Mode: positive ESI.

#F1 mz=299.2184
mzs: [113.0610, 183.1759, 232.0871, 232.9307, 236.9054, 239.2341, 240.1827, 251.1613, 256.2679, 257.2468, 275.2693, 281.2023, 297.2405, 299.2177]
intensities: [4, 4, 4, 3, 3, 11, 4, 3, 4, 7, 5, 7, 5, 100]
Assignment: Best ion formula, uncertain: C15H32NaO4+. Another ion of the same compound would help confirm this. Retention 11.1 min.

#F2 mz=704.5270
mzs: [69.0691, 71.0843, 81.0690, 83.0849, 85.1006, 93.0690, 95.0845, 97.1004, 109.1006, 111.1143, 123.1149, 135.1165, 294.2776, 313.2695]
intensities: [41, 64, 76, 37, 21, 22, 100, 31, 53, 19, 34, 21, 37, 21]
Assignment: The ion is C38H75NO8P+. Class: Glycerophospholipids. (p = 1.00). Retention 11.6 min.
Peak assignments: 135.1165 C10H15+; 109.1006 C8H13+; 97.1004 C7H13+; 93.0690 C7H9+; 85.1006 C6H13+; 83.0849 C6H11+; 81.0690 C6H9+; 69.0691 C5H9+

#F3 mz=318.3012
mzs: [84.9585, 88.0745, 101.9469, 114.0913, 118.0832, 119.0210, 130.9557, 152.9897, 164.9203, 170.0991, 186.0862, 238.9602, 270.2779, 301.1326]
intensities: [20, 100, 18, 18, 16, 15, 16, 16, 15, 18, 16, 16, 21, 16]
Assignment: Best ion formula, uncertain: C18H40NO3+. Some main peaks are unassigned, so the spectrum may be mixed. Retention 9.9 min.

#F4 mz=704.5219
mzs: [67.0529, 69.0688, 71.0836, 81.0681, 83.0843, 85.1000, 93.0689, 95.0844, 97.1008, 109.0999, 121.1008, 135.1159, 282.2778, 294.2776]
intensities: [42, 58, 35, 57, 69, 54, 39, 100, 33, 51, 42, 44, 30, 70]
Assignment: The ion is C38H75NO8P+. Retention 11.2 min.

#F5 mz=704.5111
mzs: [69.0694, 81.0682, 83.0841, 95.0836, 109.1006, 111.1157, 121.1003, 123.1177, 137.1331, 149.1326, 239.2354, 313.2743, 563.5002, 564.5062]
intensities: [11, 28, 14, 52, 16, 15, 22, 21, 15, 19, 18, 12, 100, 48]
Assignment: Best ion formula, uncertain: C34H74NO13+. This spectrum alone may not be enough to confirm it. Retention 10.3 min.

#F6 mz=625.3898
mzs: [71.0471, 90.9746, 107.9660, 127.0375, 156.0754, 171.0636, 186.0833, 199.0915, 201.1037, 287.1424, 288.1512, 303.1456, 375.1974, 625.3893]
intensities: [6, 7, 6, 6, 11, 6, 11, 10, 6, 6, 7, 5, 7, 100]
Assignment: Best ion formula, uncertain: C32H58NaO10+. Another ion of the same compound would help confirm this. Retention 12.3 min.

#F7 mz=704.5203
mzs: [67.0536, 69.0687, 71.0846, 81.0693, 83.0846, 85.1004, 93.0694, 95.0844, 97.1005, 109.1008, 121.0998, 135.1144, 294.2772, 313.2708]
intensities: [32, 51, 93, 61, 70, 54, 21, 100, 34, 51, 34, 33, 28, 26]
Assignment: The ion is C38H75NO8P+. Retention 11.7 min.

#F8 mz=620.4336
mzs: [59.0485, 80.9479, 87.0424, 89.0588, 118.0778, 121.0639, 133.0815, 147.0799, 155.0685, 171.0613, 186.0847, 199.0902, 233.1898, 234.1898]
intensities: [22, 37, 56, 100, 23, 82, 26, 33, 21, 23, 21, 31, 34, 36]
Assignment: Best ion formula, uncertain: C32H62NO10+. This scan alone may not settle the call. Some main peaks are unassigned, so the spectrum may be mixed. Retention 12.2 min.

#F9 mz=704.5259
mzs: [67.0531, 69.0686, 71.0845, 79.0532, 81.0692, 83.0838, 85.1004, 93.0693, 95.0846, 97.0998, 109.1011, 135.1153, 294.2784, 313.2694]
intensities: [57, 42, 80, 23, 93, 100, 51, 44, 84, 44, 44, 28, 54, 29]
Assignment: The ion is C38H75NO8P+. Retention 10.9 min.

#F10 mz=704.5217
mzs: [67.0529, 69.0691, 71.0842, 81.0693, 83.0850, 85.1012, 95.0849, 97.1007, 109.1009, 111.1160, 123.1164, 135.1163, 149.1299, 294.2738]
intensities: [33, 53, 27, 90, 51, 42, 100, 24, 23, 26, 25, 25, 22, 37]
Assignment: Ion C38H75NO8P+, likely [M+NH4]+ of C38H71O8P; structure open. Class: Glycerophospholipids. (p = 0.78). Retention 10.7 min.
Peak assignments: 135.1163 C10H15+; 123.1164 C9H15+; 111.1160 C8H15+; 109.1009 C8H13+; 97.1007 C7H13+; 95.0849 C7H11+; 85.1012 C6H13+; 83.0850 C6H11+; 81.0693 C6H9+; 69.0691 C5H9+

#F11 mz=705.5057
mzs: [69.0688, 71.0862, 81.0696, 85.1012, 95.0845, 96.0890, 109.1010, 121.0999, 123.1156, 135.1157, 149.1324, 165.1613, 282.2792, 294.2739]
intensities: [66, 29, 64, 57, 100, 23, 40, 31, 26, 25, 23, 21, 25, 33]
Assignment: Best ion formula, uncertain: C38H74O9P+. Retention 10.3 min.

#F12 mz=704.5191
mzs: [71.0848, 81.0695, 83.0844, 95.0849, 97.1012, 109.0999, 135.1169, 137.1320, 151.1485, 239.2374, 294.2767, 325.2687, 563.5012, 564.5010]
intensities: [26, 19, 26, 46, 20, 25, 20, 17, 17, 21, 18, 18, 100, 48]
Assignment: The ion is C38H75NO8P+. Class: Glycerophospholipids. (p = 0.92). Retention 10.8 min.
Peak assignments: 564.5010 C35H66NO4+; 239.2374 C16H31O+; 151.1485 C11H19+; 137.1320 C10H17+; 135.1169 C10H15+; 97.1012 C7H13+; 95.0849 C7H11+; 81.0695 C6H9+; 71.0848 C5H11+

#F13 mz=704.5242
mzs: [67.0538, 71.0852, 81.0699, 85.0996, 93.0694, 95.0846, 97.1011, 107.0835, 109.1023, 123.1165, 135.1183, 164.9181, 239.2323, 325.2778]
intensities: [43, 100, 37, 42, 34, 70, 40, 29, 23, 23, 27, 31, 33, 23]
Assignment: The ion is C38H75NO8P+. Retention 10.2 min.

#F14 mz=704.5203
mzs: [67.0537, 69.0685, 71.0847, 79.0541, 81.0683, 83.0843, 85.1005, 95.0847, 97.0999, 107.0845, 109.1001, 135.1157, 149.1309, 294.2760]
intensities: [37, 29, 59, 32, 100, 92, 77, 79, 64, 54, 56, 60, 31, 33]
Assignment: The ion is C38H75NO8P+. Retention 11.0 min.

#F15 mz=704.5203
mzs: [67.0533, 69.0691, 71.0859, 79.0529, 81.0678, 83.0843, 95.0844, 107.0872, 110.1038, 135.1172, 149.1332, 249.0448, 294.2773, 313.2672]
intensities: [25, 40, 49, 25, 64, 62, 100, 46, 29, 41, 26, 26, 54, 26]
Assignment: The ion is C38H75NO8P+. Retention 10.1 min.

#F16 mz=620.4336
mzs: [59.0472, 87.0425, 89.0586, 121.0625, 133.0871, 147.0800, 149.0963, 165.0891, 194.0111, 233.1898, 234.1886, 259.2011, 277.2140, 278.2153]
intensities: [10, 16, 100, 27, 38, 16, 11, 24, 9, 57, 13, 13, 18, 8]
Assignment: Ion C32H62NO10+, likely [M+NH4]+ of C32H58O10; structure open. Retention 12.2 min.

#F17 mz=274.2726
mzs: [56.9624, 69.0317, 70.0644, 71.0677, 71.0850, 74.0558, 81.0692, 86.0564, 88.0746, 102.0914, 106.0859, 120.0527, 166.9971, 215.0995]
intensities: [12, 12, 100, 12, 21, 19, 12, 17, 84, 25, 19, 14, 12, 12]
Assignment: The ion is C16H36NO2+. Retention 8.4 min.

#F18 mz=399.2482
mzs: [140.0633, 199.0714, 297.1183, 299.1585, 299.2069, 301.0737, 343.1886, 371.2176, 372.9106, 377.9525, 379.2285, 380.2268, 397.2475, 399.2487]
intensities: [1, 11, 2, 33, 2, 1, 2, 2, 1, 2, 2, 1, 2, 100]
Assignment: Best ion formula, uncertain: C18H40O7P+. Retention 12.5 min.

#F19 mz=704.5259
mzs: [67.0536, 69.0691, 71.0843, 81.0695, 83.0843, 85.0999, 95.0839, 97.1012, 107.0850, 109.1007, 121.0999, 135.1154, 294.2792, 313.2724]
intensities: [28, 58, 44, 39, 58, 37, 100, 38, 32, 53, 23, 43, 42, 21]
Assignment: The ion is C38H75NO8P+. Retention 12.5 min.

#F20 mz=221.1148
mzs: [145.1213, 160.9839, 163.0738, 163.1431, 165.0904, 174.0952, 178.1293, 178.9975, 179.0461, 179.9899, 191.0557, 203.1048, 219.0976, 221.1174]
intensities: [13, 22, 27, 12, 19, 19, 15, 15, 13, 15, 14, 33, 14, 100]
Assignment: Best ion formula, uncertain: C13H17O3+. This scan alone may not settle the call. Retention 11.4 min.

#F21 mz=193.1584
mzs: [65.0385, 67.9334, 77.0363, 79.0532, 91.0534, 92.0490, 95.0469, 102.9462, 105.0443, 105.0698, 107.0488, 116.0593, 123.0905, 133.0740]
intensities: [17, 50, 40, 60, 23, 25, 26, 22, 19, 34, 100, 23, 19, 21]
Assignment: Best ion formula, uncertain: C13H21O+. Some main peaks are unassigned, so the spectrum may be mixed. Retention 8.1 min.

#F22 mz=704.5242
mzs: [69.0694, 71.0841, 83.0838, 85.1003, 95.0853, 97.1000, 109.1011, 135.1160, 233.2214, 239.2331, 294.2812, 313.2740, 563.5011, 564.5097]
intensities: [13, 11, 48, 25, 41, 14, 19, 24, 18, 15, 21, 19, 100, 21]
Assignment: The ion is C38H75NO8P+. Retention 10.2 min.

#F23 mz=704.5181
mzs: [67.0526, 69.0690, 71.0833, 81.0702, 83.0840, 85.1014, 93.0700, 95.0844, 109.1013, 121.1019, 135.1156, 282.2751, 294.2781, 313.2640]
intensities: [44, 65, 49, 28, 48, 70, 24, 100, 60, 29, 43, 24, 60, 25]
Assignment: Best ion formula, uncertain: C38H75NO8P+. Retention 10.4 min.

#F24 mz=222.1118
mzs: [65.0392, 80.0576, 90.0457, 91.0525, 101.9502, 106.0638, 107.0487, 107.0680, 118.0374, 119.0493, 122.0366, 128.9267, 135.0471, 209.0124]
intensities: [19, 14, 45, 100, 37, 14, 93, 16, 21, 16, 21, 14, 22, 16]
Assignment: Best ion formula, uncertain: C12H16NO3+. Some main peaks are unassigned, so the spectrum may be mixed. Retention 8.8 min.

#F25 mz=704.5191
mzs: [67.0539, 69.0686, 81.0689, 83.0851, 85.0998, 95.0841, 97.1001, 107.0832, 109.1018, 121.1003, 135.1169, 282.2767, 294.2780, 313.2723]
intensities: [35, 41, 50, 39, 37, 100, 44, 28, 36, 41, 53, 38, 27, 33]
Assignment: Ion C38H75NO8P+, likely [M+NH4]+ of C38H71O8P; structure open. Retention 10.8 min.

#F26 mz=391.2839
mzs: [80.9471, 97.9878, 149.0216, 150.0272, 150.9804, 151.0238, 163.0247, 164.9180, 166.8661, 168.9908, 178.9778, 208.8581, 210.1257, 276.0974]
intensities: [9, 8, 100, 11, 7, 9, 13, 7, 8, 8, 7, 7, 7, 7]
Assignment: The ion is C24H39O4+. Some main peaks are unassigned, so the spectrum may be mixed. Retention 11.5 min.

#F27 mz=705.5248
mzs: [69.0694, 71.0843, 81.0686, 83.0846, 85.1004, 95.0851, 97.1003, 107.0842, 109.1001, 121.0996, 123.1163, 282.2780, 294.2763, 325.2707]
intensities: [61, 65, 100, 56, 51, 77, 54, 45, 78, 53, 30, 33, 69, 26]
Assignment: Best ion formula, uncertain: C38H75NO8P+. What was isolated is the M+1 isotope of that ion. Retention 11.2 min.

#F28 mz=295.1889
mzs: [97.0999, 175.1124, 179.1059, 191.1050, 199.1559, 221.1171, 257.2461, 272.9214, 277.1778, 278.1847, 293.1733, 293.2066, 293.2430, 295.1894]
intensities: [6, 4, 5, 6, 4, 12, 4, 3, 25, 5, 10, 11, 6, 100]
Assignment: Best ion formula, uncertain: C17H27O4+. This scan alone may not settle the call. Retention 9.2 min.

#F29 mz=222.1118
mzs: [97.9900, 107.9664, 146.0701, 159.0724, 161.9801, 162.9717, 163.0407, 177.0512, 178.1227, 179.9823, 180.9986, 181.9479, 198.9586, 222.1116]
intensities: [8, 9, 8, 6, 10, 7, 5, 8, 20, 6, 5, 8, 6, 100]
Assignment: Best ion formula, uncertain: C12H16NO3+. This scan alone may not settle the call. Retention 8.8 min.

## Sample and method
Instrument: impact
Run type: blank
Method: RP UPLC C18, Bruker impact II qTOF
Project: qTOF data for P. camemberti grown with E. coli or P. psychrophila
Tags: cheese, fungi
Repository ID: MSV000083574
